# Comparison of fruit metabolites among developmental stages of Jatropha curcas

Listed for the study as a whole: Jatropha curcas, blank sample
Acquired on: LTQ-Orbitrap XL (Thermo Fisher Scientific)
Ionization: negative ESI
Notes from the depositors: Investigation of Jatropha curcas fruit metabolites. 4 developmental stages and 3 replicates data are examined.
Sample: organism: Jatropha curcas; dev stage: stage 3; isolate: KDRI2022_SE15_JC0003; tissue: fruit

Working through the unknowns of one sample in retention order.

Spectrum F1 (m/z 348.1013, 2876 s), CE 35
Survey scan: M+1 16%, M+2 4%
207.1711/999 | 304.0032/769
Best ion formula, uncertain: C16H18N3O4S-. This scan alone may not settle the call. Some main peaks are unassigned, so the spectrum may be mixed.

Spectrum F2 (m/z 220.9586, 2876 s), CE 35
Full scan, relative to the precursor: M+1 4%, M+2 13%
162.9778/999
Best ion formula, uncertain: C8H5Cl2O3-. The selected precursor is its M+2 isotope peak.

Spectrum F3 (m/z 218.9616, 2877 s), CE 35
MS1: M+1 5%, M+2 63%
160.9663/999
Best ion formula, uncertain: C8H5Cl2O3-. Some main peaks are unassigned, so the spectrum may be mixed.

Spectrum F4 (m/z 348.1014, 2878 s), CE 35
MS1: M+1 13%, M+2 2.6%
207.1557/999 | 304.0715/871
Best ion formula, uncertain: C16H18N3O4S-. This scan alone may not settle the call. Some main peaks are unassigned, so the spectrum may be mixed.

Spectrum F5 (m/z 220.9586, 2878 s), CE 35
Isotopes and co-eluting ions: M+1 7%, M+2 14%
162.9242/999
Ion formula C8H5Cl2O3-; adduct and structure open. The selected precursor is its M+2 isotope peak.

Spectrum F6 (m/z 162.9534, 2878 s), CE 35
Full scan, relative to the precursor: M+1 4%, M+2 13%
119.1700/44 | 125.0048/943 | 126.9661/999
Reads as inorganic or metal-containing ion. This scan alone may not settle the call. Estimated probability 0.78.

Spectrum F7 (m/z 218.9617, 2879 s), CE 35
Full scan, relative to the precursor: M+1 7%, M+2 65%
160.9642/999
Ion formula C8H5Cl2O3-; adduct and structure open. This scan alone may not settle the call. Some main peaks are unassigned, so the spectrum may be mixed.

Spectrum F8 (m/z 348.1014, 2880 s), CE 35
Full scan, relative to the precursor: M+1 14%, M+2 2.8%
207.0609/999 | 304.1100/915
Mass differences fit CO2 to 304.1100. Fragments: 304.1100 C15H18N3O2S-, 207.0609 C10H11N2OS-. Likely Ampicillin, CC1(C)SC2C(NC(=O)C(N)c3ccccc3)C(=O)N2C1C(=O)O or a close isomer (C16H19N3O4S, [M-H]-). Estimated probability 0.73.
Ranked candidates for C16H19N3O4S [M-H]-: Ampicillin, CC1(C)SC2C(NC(=O)C(N)c3ccccc3)C(=O)N2C1C(=O)O 0.73; Penicillin T, CC1(C)SC2C(NC(=O)Cc3ccc(N)cc3)C(=O)N2C1C(=O)O 0.04; other 0.23

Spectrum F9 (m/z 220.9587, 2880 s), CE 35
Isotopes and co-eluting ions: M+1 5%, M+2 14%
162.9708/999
Tentatively 2,4-Dichlorophenoxyacetic acid, O=C(O)COc1ccc(Cl)cc1Cl or a related isomer (C8H6Cl2O3, [M-H]-). The selected precursor is its M+2 isotope peak. Estimated probability 0.61.

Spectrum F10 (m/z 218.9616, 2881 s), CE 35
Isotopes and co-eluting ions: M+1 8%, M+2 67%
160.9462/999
Best ion formula, uncertain: C8H5Cl2O3-. Some main peaks are unassigned, so the spectrum may be mixed.

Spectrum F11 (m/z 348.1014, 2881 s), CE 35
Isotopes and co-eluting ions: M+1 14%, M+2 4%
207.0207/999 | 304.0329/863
Best ion formula, uncertain: C16H18N3O4S-. This scan alone may not settle the call. Some main peaks are unassigned, so the spectrum may be mixed.

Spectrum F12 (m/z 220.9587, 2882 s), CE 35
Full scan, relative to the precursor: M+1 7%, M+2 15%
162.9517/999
Ion formula C8H5Cl2O3-; adduct and structure open. The selected precursor is its M+2 isotope peak.

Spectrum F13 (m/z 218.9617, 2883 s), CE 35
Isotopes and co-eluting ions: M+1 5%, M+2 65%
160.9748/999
Best ion formula, uncertain: C8H5Cl2O3-. Some main peaks are unassigned, so the spectrum may be mixed.

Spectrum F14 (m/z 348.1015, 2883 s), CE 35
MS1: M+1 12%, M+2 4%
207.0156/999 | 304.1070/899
Tentatively Ampicillin, CC1(C)SC2C(NC(=O)C(N)c3ccccc3)C(=O)N2C1C(=O)O or a related isomer (C16H19N3O4S, [M-H]-). This scan alone may not settle the call. Estimated probability 0.68.
Ranked candidates for C16H19N3O4S [M-H]-: Ampicillin, CC1(C)SC2C(NC(=O)C(N)c3ccccc3)C(=O)N2C1C(=O)O 0.68; Penicillin T, CC1(C)SC2C(NC(=O)Cc3ccc(N)cc3)C(=O)N2C1C(=O)O 0.03; other 0.29

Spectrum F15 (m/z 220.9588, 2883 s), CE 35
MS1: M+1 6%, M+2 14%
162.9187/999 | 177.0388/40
Best ion formula, uncertain: C8H5Cl2O3-. The selected precursor is its M+2 isotope peak.

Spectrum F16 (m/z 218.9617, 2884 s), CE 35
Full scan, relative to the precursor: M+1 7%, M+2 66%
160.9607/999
Ion formula C8H5Cl2O3-; adduct and structure open. Some main peaks are unassigned, so the spectrum may be mixed.

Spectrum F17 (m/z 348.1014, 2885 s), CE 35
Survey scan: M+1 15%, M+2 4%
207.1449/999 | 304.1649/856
Best ion formula, uncertain: C16H18N3O4S-. This scan alone may not settle the call. Some main peaks are unassigned, so the spectrum may be mixed.

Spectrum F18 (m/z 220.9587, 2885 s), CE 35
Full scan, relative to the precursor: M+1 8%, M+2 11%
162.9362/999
Tentatively 2,4-Dichlorophenoxyacetic acid, O=C(O)COc1ccc(Cl)cc1Cl (C8H6Cl2O3, [M-H]-). Likely class: Benzene and substituted derivatives. The selected precursor is its M+2 isotope peak. Estimated probability 0.68.

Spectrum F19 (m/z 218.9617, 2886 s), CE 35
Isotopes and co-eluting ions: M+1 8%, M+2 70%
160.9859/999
Best ion formula, uncertain: C8H5Cl2O3-. This scan alone may not settle the call. Some main peaks are unassigned, so the spectrum may be mixed.

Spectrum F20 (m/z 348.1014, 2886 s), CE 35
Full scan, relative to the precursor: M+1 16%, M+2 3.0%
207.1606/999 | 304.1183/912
Best ion formula, uncertain: C16H18N3O4S-. This scan alone may not settle the call. Some main peaks are unassigned, so the spectrum may be mixed.

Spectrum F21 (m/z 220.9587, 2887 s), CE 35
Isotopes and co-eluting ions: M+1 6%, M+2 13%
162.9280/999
Ion formula C8H5Cl2O3-; adduct and structure open. The selected precursor is its M+2 isotope peak.

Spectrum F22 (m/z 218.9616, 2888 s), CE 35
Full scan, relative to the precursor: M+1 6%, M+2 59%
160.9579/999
Tentatively 2,4-Dichlorophenoxyacetic acid, O=C(O)COc1ccc(Cl)cc1Cl or a related isomer (C8H6Cl2O3, [M-H]-). Likely class: Benzene and substituted derivatives. Estimated probability 0.66.
Ranked candidates for C8H6Cl2O3 [M-H]-: 2,4-Dichlorophenoxyacetic acid, O=C(O)COc1ccc(Cl)cc1Cl 0.31; other 0.69

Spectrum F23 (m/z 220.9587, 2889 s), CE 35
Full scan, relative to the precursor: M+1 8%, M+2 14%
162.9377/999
Ion formula C8H5Cl2O3-; adduct and structure open. The selected precursor is its M+2 isotope peak.

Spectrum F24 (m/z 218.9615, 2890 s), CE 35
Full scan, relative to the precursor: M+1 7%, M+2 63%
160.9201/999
Ion formula C8H5Cl2O3-; adduct and structure open. This scan alone may not settle the call. Some main peaks are unassigned, so the spectrum may be mixed.

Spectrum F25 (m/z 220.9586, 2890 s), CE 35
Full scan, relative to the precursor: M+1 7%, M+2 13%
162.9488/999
Ion formula C8H5Cl2O3-; adduct and structure open. The selected precursor is its M+2 isotope peak.

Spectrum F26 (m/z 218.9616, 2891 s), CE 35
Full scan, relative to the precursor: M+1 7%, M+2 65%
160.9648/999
Best ion formula, uncertain: C8H5Cl2O3-. Some main peaks are unassigned, so the spectrum may be mixed.

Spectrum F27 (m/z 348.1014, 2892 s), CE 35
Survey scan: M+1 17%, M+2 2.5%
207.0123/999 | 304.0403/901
Tentatively Ampicillin, CC1(C)SC2C(NC(=O)C(N)c3ccccc3)C(=O)N2C1C(=O)O or a related isomer (C16H19N3O4S, [M-H]-). This scan alone may not settle the call. Estimated probability 0.56.
Ranked candidates for C16H19N3O4S [M-H]-: Ampicillin, CC1(C)SC2C(NC(=O)C(N)c3ccccc3)C(=O)N2C1C(=O)O 0.56; CC1(C)SC2CN(NC(=O)Cc3ccccc3)C(=O)N2C1C(=O)O 0.06; Penicillin T, CC1(C)SC2C(NC(=O)Cc3ccc(N)cc3)C(=O)N2C1C(=O)O 0.06; cephradine, CC1=C(C(=O)O)N2C(=O)C(NC(=O)C(N)C3=CCC=CC3)C2SC1 0.04; other 0.28

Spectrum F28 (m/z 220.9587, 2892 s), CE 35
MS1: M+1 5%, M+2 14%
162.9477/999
Ion formula C8H5Cl2O3-; adduct and structure open. The selected precursor is its M+2 isotope peak.

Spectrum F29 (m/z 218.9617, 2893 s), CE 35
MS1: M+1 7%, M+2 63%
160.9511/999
Ion formula C8H5Cl2O3-; adduct and structure open. This scan alone may not settle the call. Some main peaks are unassigned, so the spectrum may be mixed.

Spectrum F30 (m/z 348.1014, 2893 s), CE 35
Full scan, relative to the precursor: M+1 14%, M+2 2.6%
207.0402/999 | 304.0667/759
Tentatively Ampicillin, CC1(C)SC2C(NC(=O)C(N)c3ccccc3)C(=O)N2C1C(=O)O or a related isomer (C16H19N3O4S, [M-H]-). This scan alone may not settle the call. Estimated probability 0.56.
Ranked candidates for C16H19N3O4S [M-H]-: Ampicillin, CC1(C)SC2C(NC(=O)C(N)c3ccccc3)C(=O)N2C1C(=O)O 0.56; CC1(C)SC2CN(NC(=O)Cc3ccccc3)C(=O)N2C1C(=O)O 0.06; Penicillin T, CC1(C)SC2C(NC(=O)Cc3ccc(N)cc3)C(=O)N2C1C(=O)O 0.06; cephradine, CC1=C(C(=O)O)N2C(=O)C(NC(=O)C(N)C3=CCC=CC3)C2SC1 0.04; other 0.28

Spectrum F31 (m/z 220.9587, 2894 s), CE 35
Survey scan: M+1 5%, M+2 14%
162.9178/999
Reads as inorganic or metal-containing ion. This scan alone may not settle the call. Estimated probability 0.78.

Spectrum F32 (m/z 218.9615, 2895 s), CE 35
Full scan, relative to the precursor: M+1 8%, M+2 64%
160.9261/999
Best ion formula, uncertain: C8H5Cl2O3-. This scan alone may not settle the call. Some main peaks are unassigned, so the spectrum may be mixed.

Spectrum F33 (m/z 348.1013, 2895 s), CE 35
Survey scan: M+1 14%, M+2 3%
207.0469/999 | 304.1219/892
Tentatively Ampicillin, CC1(C)SC2C(NC(=O)C(N)c3ccccc3)C(=O)N2C1C(=O)O or a related isomer (C16H19N3O4S, [M-H]-). This scan alone may not settle the call. Estimated probability 0.56.
Ranked candidates for C16H19N3O4S [M-H]-: Ampicillin, CC1(C)SC2C(NC(=O)C(N)c3ccccc3)C(=O)N2C1C(=O)O 0.56; CC1(C)SC2CN(NC(=O)Cc3ccccc3)C(=O)N2C1C(=O)O 0.06; Penicillin T, CC1(C)SC2C(NC(=O)Cc3ccc(N)cc3)C(=O)N2C1C(=O)O 0.06; cephradine, CC1=C(C(=O)O)N2C(=O)C(NC(=O)C(N)C3=CCC=CC3)C2SC1 0.04; other 0.28

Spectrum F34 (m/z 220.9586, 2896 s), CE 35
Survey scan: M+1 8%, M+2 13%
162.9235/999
Reads as inorganic or metal-containing ion. This scan alone may not settle the call. Estimated probability 0.78.
